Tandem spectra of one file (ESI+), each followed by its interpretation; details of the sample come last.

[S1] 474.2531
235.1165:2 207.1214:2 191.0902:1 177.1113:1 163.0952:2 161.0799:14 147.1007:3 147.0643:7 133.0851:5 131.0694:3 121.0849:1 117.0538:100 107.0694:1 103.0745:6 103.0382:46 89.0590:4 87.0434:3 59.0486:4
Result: Likely COC(=O)COCCOCCOCCOCCOCCOCCOCCOCC(=O)O (C19H36O12, [M+NH4]+). It comes off at 252 s.
Candidates for C19H36O12 [M+NH4]+, with the chance of each: COC(=O)COCCOCCOCCOCCOCCOCCOCCOCC(=O)O: 72%; other: 28%
Peak formulas, by exact mass: 103.0382 C4H7O3+; 103.0745 C5H11O2+; 117.0538 C5H9O3+ (piece *CCOCC(=O)OC); 133.0851 C6H13O3+; 147.0643 C6H11O4+; 161.0799 C7H13O4+ (piece *CCOCCOCC(=O)OC)

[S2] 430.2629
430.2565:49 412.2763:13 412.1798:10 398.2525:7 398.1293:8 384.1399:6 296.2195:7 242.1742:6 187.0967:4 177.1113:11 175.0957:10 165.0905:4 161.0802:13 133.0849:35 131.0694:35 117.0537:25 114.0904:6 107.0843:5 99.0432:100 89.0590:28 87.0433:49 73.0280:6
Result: Likely formula C18H36O10 ([M+NH4]+, ion C18H40NO10+). This scan alone may not settle the call. It comes off at 255 s.
Candidates for C18H36O10 [M+NH4]+, with the chance of each: COC(=O)CCOCCOCCOCCOCCOCCOCCOCCO: 24%; other: 76%
Peak formulas, by exact mass: 73.0280 C3H5O2+; 87.0433 C4H7O2+; 89.0590 C4H9O2+; 99.0432 C5H7O2+; 107.0843 C8H11+; 117.0537 C5H9O3+; 131.0694 C6H11O3+; 133.0849 C6H13O3+; 161.0802 C7H13O4+; 165.0905 C10H13O2+; 175.0957 C8H15O4+; 177.1113 C8H17O4+; 296.2195 C17H30NO3+

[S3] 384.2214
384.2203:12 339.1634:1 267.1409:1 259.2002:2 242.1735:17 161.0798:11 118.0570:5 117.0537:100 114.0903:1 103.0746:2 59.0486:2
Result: Tentatively CCOC(=O)CCOCCOCCOCCOCCOCC(=O)OC (C16H30O9, [M+NH4]+). Class: Carboxylic acids and derivatives. It comes off at 256 s.
Candidates for C16H30O9 [M+NH4]+, with the chance of each: CCOC(=O)CCOCCOCCOCCOCCOCC(=O)OC: 65%; other: 35%
Peak formulas, by exact mass: 117.0537 C5H9O3+; 161.0798 C7H13O4+; 242.1735 C13H24NO3+; 384.2203 C16H34NO9+ precursor

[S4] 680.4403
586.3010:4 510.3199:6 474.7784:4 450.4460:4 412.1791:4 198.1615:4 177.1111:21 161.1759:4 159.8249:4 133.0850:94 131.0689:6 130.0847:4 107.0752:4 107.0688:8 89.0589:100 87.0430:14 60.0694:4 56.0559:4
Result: Likely formula C30H62O15 ([M+NH4]+, ion C30H66NO15+). Class: Organooxygen compounds. It comes off at 258 s.
Candidates for C30H62O15 [M+NH4]+, with the chance of each: CCOCCOCCOCCOCCOCCOCCOCCOCCOCCOCCOCCOCCOCCOCCO: 43%; OCCOCCOCCOCCOCCOCCOCCCCOCCOCCOCCOCCOCCOCCOCCO: 17%; other: 40%
Peak formulas, by exact mass: 87.0430 C4H7O2+; 89.0589 C4H9O2+; 107.0688 C4H11O3+; 131.0689 C6H11O3+; 133.0850 C6H13O3+; 177.1111 C8H17O4+

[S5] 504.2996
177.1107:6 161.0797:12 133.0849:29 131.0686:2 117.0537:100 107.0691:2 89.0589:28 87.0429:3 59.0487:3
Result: Likely COC(=O)COCCOCCOCCOCCOCCOCCOCCOCCOCCO (C21H42O12, [M+NH4]+). Class: Carboxylic acids and derivatives. It comes off at 259 s.
Candidates for C21H42O12 [M+NH4]+, with the chance of each: COC(=O)COCCOCCOCCOCCOCCOCCOCCOCCOCCO: 79%; other: 21%
Peak formulas, by exact mass: 89.0589 C4H9O2+ (piece *CCOCCO); 117.0537 C5H9O3+; 133.0849 C6H13O3+ (piece *CCOCCOCCO); 161.0797 C7H13O4+; 177.1107 C8H17O4+ (piece *CCOCCOCCOCCO)

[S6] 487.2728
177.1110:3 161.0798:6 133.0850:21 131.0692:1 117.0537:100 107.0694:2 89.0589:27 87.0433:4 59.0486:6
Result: Tentatively COC(=O)COCCOCCOCCOCCOCCOCCOCCOCCOCCO (C21H42O12, [M+H]+). Class: Carboxylic acids and derivatives. It comes off at 260 s.
Candidates for C21H42O12 [M+H]+, with the chance of each: COC(=O)COCCOCCOCCOCCOCCOCCOCCOCCOCCO: 63%; O=C(O)CCOCCOCCOCCOCCOCCOCCOCCOCCOCCO: 7%; other: 30%
Peak formulas, by exact mass: 59.0486 C3H7O+; 89.0589 C4H9O2+; 117.0537 C5H9O3+; 133.0850 C6H13O3+; 161.0798 C7H13O4+

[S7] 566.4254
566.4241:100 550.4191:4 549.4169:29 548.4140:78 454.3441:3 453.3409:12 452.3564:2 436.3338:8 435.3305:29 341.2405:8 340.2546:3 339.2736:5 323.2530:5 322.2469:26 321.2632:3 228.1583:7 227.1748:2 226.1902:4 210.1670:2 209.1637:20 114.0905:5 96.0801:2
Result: Likely formula C30H55N5O5 ([M+H]+, ion C30H56N5O5+). It comes off at 260 s.
Candidates for C30H55N5O5 [M+H]+, with the chance of each: O=C1CCCCCNC(=O)CCCCCNC(=O)CCCCCNC(=O)CCCCCNC(=O)CCCCCN1: 45%; other: 55%
Peak formulas, by exact mass: 114.0905 C6H12NO+; 209.1637 C12H21N2O+; 226.1902 C12H24N3O+; 228.1583 C12H22NO3+; 322.2469 C18H32N3O2+; 339.2736 C18H35N4O2+; 341.2405 C18H33N2O4+; 435.3305 C24H43N4O3+; 453.3409 C24H45N4O4+; 548.4140 C30H54N5O4+; 566.4241 C30H56N5O5+ precursor

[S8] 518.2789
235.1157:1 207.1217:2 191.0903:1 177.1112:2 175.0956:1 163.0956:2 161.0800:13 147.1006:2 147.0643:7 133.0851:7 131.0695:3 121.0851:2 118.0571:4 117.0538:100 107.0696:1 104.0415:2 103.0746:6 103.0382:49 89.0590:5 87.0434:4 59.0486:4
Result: Tentatively COC(=O)COCCOCCOCCOCCOCCOCCOCCOCCOCC(=O)O (C21H40O13, [M+NH4]+). Class: Carboxylic acids and derivatives. It comes off at 263 s.
Candidates for C21H40O13 [M+NH4]+, with the chance of each: COC(=O)COCCOCCOCCOCCOCCOCCOCCOCCOCC(=O)O: 67%; other: 33%
Peak formulas, by exact mass: 89.0590 C4H9O2+; 103.0382 C4H7O3+; 103.0746 C5H11O2+; 117.0538 C5H9O3+; 133.0851 C6H13O3+; 147.0643 C6H11O4+; 161.0800 C7H13O4+

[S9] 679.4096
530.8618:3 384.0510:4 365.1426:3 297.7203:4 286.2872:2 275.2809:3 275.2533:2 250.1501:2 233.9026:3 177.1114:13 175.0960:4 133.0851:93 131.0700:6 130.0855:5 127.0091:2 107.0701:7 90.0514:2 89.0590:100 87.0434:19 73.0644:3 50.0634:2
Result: Likely HO-PEG15-OH, OCCOCCOCCOCCOCCOCCOCCOCCOCCOCCOCCOCCOCCOCCOCCO (C30H62O16, [M+H]+). It comes off at 265 s.
Candidates for C30H62O16 [M+H]+, with the chance of each: HO-PEG15-OH, OCCOCCOCCOCCOCCOCCOCCOCCOCCOCCOCCOCCOCCOCCOCCO: 85%; other: 15%
Peak formulas, by exact mass: 87.0434 C4H7O2+; 89.0590 C4H9O2+ (piece *CCOCCO); 107.0701 C4H11O3+ (piece *OCCOCCO); 131.0700 C6H11O3+; 133.0851 C6H13O3+ (piece *CCOCCOCCO); 177.1114 C8H17O4+ (piece *CCOCCOCCOCCO)

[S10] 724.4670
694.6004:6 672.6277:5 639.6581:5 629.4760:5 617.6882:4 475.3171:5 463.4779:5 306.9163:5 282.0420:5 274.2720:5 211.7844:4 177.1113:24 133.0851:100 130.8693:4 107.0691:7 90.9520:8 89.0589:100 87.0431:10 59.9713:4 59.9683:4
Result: Best ion formula, uncertain: C32H70NO16+. It comes off at 265 s.
Candidates for C32H66O16 [M+NH4]+, with the chance of each: OCCOCCOCCOCCOCCOCCOCCOCCCCOCCOCCOCCOCCOCCOCCOCCO (in silico): 11%; CCOCCOCCOCCOCCOCCOCCOCCOCCOCCOCCOCCOCCOCCOCCOCCO: 4%; other: 85%
Peak formulas, by exact mass: 87.0431 C4H7O2+; 89.0589 C4H9O2+; 107.0691 C4H11O3+; 133.0851 C6H13O3+; 177.1113 C8H17O4+; 274.2720 C16H36NO2+

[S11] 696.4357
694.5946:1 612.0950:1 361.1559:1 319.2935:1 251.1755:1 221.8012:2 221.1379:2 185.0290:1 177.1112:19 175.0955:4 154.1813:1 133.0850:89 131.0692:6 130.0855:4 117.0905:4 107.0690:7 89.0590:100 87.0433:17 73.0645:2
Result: Likely HO-PEG15-OH, OCCOCCOCCOCCOCCOCCOCCOCCOCCOCCOCCOCCOCCOCCOCCO (C30H62O16, [M+NH4]+). Class: Organooxygen compounds. It comes off at 265 s.
Candidates for C30H62O16 [M+NH4]+, with the chance of each: HO-PEG15-OH, OCCOCCOCCOCCOCCOCCOCCOCCOCCOCCOCCOCCOCCOCCOCCO: 89%; other: 11%
Peak formulas, by exact mass: 87.0433 C4H7O2+; 89.0590 C4H9O2+ (piece *CCOCCO); 107.0690 C4H11O3+ (piece *OCCOCCO); 131.0692 C6H11O3+; 133.0850 C6H13O3+ (piece *CCOCCOCCO); 175.0955 C8H15O4+; 177.1112 C8H17O4+ (piece *CCOCCOCCOCCO)

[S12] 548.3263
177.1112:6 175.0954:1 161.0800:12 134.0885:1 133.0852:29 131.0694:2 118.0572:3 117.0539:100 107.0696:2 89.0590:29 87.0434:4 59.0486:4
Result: Likely COC(=O)COCCOCCOCCOCCOCCOCCOCCOCCOCCOCCO (C23H46O13, [M+NH4]+). It comes off at 270 s.
Candidates for C23H46O13 [M+NH4]+, with the chance of each: COC(=O)COCCOCCOCCOCCOCCOCCOCCOCCOCCOCCO: 73%; O=C(O)CCOCCOCCOCCOCCOCCOCCOCCOCCOCCOCCO: 4%; other: 23%
Peak formulas, by exact mass: 59.0486 C3H7O+; 87.0434 C4H7O2+; 89.0590 C4H9O2+ (piece *CCOCCO); 117.0539 C5H9O3+; 133.0852 C6H13O3+ (piece *CCOCCOCCO); 161.0800 C7H13O4+; 177.1112 C8H17O4+ (piece *CCOCCOCCOCCO)

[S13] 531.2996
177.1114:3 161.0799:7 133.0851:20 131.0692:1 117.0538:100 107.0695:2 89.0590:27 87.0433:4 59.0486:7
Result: Tentatively COC(=O)COCCOCCOCCOCCOCCOCCOCCOCCOCCOCCO (C23H46O13, [M+H]+). It comes off at 270 s.
Candidates for C23H46O13 [M+H]+, with the chance of each: COC(=O)COCCOCCOCCOCCOCCOCCOCCOCCOCCOCCO: 68%; O=C(O)CCOCCOCCOCCOCCOCCOCCOCCOCCOCCOCCO: 3%; other: 29%
Peak formulas, by exact mass: 59.0486 C3H7O+; 87.0433 C4H7O2+; 89.0590 C4H9O2+; 117.0538 C5H9O3+; 133.0851 C6H13O3+; 161.0799 C7H13O4+

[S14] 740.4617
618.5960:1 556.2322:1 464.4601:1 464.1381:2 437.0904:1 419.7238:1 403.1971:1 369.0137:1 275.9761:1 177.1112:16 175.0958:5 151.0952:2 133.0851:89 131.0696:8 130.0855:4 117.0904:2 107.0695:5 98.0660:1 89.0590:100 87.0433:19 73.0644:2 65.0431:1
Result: Likely HO-PEG16-OH, OCCOCCOCCOCCOCCOCCOCCOCCOCCOCCOCCOCCOCCOCCOCCOCCO (C32H66O17, [M+NH4]+). It comes off at 273 s.
Candidates for C32H66O17 [M+NH4]+, with the chance of each: HO-PEG16-OH, OCCOCCOCCOCCOCCOCCOCCOCCOCCOCCOCCOCCOCCOCCOCCOCCO: 83%; other: 17%
Peak formulas, by exact mass: 87.0433 C4H7O2+; 89.0590 C4H9O2+ (piece *CCOCCO); 107.0695 C4H11O3+ (piece *OCCOCCO); 131.0696 C6H11O3+; 133.0851 C6H13O3+ (piece *CCOCCOCCO); 175.0958 C8H15O4+; 177.1112 C8H17O4+ (piece *CCOCCOCCOCCO)

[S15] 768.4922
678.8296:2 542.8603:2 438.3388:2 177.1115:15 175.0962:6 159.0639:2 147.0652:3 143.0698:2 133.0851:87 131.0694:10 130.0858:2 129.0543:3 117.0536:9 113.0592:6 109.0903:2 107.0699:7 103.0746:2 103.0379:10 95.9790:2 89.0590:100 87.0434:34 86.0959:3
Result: Likely formula C34H70O17 ([M+NH4]+, ion C34H74NO17+). Class: Organooxygen compounds. It comes off at 275 s.
Candidates for C34H70O17 [M+NH4]+, with the chance of each: CCOCCOCCOCCOCCOCCOCCOCCOCCOCCOCCOCCOCCOCCOCCOCCOCCO (in silico): 14%; other: 86%
Peak formulas, by exact mass: 87.0434 C4H7O2+; 89.0590 C4H9O2+; 103.0379 C4H7O3+; 107.0699 C4H11O3+; 113.0592 C6H9O2+; 117.0536 C5H9O3+; 131.0694 C6H11O3+; 133.0851 C6H13O3+; 175.0962 C8H15O4+; 177.1115 C8H17O4+

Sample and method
Source given for the study: environmental samples
Acquired on: LTQ Orbitrap Elite
Material: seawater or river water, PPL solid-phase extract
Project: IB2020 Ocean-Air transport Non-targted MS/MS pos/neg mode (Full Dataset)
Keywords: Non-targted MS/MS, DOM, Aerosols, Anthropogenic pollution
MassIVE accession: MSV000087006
